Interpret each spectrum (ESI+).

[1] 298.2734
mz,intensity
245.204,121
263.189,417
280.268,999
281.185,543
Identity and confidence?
Ion formula probably C18H36NO2+. Much of the strong signal is not assigned to this ion. Eluted at 6.8 min.

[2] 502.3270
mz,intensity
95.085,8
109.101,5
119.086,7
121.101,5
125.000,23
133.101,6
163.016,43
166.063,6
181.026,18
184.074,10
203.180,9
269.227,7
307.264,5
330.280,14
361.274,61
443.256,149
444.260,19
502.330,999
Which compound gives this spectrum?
Ion formula probably C26H49NO6P+. Eluted at 6.8 min.
Annotated peaks: m/z 95.085 C7H11+; m/z 119.086 C9H11+; m/z 125.000 C2H6O4P+; m/z 163.016 C5H8O4P+; m/z 181.026 C5H10O5P+; m/z 184.074 C5H15NO4P+; m/z 203.180 C15H23+; m/z 269.227 C20H29+; m/z 330.280 C22H36NO+; m/z 361.274 C23H37O3+; m/z 443.256 C23H40O6P+; m/z 502.330 precursor

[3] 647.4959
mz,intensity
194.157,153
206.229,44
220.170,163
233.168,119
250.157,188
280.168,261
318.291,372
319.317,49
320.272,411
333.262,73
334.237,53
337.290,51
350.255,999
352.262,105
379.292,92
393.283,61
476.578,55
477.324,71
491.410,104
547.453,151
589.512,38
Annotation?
C36H68N2NaO6+; most likely C36H68N2O6 as [M+Na]+. No structure assigned. This scan alone may not settle the call. Eluted at 7.0 min.
Annotated peaks: m/z 220.170 C14H22NO+; m/z 318.291 C22H38O+•; m/z 320.272 C21H36O2+•; m/z 333.262 C18H37O5+; m/z 334.237 C20H32NO3+; m/z 337.290 C25H37+; m/z 350.255 C17H36NO6+; m/z 379.292 C20H40N2NaO3+; m/z 491.410 C31H55O4+

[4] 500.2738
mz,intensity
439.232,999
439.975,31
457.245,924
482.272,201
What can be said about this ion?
Ion formula C23H44NNaO7P+; adduct and structure open. This scan alone may not settle the call. Much of the strong signal is not assigned to this ion. Eluted at 7.0 min.

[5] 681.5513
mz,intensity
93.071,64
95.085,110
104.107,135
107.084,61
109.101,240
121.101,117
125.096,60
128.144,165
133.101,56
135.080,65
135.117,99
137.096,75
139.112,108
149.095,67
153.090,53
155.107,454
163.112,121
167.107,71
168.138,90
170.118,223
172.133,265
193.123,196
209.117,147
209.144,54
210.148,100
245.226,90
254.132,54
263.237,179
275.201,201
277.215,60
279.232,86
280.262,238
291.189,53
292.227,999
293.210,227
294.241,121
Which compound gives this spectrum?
Small ions: 172.133 C9H18NO2+, 170.118 C9H16NO2+, 163.112 C11H15O+, 155.107 C9H15O2+, 139.112 C9H15O+, 135.117 C10H15+, 133.101 C10H13+, 128.144 C8H18N+, 125.096 C8H13O+, 121.101 C9H13+, 109.101 C8H13+, 104.107 C5H14NO+, 95.085 C7H11+, 93.071 C7H9+. Eluted at 7.2 min.

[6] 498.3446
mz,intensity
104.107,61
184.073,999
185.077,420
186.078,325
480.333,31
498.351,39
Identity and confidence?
Ion formula probably C24H51NO7P+. The selected precursor is its M+2 isotope peak. Eluted at 7.2 min.

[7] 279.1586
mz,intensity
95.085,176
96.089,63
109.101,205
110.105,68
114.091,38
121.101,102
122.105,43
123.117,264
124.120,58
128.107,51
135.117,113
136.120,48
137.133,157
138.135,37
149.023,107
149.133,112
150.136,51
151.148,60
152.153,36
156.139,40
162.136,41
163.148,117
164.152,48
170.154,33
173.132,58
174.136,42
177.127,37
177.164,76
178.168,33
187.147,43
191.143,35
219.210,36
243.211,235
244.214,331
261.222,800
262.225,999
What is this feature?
C16H23O4+; most likely C16H22O4 as [M+H]+. No structure assigned. Eluted at 7.3 min.

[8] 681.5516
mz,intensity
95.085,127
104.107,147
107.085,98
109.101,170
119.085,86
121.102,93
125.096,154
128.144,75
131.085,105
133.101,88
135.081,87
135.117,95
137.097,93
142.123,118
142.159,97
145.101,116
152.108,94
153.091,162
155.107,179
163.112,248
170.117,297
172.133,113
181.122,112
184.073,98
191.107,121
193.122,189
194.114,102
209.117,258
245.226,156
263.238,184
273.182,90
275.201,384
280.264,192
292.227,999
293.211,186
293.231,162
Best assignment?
Small ions: 170.117 C9H16NO2+, 163.112 C11H15O+, 155.107 C9H15O2+, 153.091 C9H13O2+, 145.101 C11H13+, 142.159 C9H20N+, 142.123 C8H16NO+, 137.097 C9H13O+, 135.117 C10H15+, 135.081 C9H11O+, 133.101 C10H13+, 131.085 C10H11+, 128.144 C8H18N+, 125.096 C8H13O+, 121.102 C9H13+, 119.085 C9H11+, 109.101 C8H13+, 107.085 C8H11+, 104.107 C5H14NO+, 95.085 C7H11+. Eluted at 7.3 min.

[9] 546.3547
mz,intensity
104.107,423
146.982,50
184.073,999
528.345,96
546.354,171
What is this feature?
Likely the lipid LPC 20:3 (C28H52NO7P, [M+H]+). Eluted at 7.3 min.
Annotated peaks: m/z 104.107 C5H14NO+; m/z 184.073 C5H15NO4P+; m/z 528.345 C28H51NO6P+; m/z 546.354 precursor

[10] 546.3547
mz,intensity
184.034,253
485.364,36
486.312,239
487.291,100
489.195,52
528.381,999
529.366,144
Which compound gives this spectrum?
Ion formula C28H53NO7P+; adduct and structure open. This scan alone may not settle the call. Much of the strong signal is not assigned to this ion. Eluted at 7.3 min.

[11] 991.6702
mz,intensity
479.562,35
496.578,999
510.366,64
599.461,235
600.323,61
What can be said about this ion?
Ion formula probably C48H101N2O14P2+. Much of the strong signal is not assigned to this ion. Eluted at 7.4 min.

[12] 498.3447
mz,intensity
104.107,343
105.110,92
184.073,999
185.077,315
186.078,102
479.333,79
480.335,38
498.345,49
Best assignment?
Ion formula probably C24H51NO7P+. The selected precursor is its M+2 isotope peak. Eluted at 7.4 min.

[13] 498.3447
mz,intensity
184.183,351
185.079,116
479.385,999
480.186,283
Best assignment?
Ion formula probably C24H51NO7P+. The selected precursor is its M+2 isotope peak. Eluted at 7.4 min.

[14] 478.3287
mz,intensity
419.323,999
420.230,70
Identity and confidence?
Ion formula C24H49NO6P+; adduct and structure open. This scan alone may not settle the call. Eluted at 7.4 min.

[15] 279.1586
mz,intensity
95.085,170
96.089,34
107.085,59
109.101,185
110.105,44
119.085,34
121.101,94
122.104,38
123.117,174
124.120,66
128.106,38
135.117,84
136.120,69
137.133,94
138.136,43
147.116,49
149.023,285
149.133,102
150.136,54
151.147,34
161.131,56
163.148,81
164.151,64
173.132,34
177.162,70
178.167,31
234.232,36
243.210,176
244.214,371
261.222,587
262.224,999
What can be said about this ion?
C16H23O4+; most likely C16H22O4 as [M+H]+. No structure assigned. Eluted at 7.4 min.

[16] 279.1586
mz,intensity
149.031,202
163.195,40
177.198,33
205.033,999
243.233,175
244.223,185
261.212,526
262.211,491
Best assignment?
Ion formula C16H23O4+; adduct and structure open. This scan alone may not settle the call. Much of the strong signal is not assigned to this ion. Eluted at 7.4 min.

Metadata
Organism: Homo sapiens
Sample: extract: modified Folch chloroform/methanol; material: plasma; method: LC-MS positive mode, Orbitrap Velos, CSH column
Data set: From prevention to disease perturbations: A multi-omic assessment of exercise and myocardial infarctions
